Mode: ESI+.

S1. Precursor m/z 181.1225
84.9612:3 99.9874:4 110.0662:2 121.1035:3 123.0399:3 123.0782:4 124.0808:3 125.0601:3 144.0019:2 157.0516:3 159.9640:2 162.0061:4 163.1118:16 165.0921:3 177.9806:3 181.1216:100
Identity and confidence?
Ion C11H17O2+, likely [M+H]+ of C11H16O2; structure open. RT 4.2 min.

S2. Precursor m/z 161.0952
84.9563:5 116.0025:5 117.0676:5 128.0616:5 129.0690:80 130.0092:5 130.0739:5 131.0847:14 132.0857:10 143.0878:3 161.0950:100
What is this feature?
Ion C11H13O+, likely [M+H]+ of C11H12O; structure open. This scan alone may not settle the call. RT 4.8 min.
Peaks:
  m/z 129.0690 C10H9+
  m/z 131.0847 C10H11+
  m/z 161.0950 C11H13O+ precursor
Structure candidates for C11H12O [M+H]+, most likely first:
  (2-methyl-5-prop-1-ynylphenyl)methanol, CC#Cc1ccc(C)c(CO)c1 0.04
  1-methoxy-2,3-dihydronaphthalene, COC1=c2ccccc2=CCC1 0.03
  6-(methoxymethyl)-1H-indene, COCc1ccc2c(c1)CC=C2 0.03
  not listed 0.90

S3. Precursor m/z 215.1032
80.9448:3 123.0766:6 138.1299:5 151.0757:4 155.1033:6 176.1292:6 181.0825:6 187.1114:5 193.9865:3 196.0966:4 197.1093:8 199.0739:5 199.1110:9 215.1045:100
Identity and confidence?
Ion formula probably C12H16NaO2+. This scan alone may not settle the call. RT 4.9 min.

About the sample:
Mass spectrometer: maXis
Study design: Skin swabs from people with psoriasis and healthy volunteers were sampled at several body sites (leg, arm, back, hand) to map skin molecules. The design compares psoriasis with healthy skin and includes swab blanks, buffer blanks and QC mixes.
Sample metadata: run type: blank
Project: Skin psoriasis molecular cartography study - full data - Subject 1-22
Repository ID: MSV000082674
